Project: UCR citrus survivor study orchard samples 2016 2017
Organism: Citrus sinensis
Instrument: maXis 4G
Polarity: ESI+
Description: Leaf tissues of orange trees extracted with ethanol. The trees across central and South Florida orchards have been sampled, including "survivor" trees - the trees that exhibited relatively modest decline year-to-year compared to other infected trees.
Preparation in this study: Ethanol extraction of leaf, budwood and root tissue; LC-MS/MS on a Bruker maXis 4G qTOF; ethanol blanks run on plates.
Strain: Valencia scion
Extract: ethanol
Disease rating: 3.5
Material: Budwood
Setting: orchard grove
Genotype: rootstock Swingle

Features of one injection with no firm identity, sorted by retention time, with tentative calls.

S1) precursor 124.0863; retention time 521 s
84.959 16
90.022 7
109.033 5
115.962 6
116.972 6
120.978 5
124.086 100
Ion formula probably C6H10N3+. A better scan would help confirm this.

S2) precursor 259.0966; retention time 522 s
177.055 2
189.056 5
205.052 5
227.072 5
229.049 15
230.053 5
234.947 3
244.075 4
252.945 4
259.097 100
Ion formula probably C15H15O4+.

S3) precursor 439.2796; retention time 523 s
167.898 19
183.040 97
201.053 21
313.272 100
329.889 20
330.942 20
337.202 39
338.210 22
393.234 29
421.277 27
Ion formula probably C21H44O7P+. A better scan would help confirm this. Some main peaks are unassigned, so the spectrum may be mixed.

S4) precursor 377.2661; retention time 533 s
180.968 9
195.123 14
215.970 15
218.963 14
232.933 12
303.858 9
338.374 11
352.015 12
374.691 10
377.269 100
Ion formula probably C21H38NaO4+. This ion alone may not settle the call.

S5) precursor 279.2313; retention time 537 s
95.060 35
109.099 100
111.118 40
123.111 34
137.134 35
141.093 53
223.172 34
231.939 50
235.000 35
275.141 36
Low-mass fragments fit 111.118 C8H15+.

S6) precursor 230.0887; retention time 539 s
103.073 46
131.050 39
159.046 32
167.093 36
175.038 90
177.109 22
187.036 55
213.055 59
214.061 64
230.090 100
Ion formula probably C14H13O3+. The selected precursor is its M+1 isotope peak.

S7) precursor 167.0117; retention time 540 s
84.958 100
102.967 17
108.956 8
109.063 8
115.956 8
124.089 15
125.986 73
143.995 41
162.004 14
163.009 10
Reads as inorganic or metal-containing ion.

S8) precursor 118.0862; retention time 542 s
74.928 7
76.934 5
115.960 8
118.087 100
Ion formula probably C5H12NO2+.
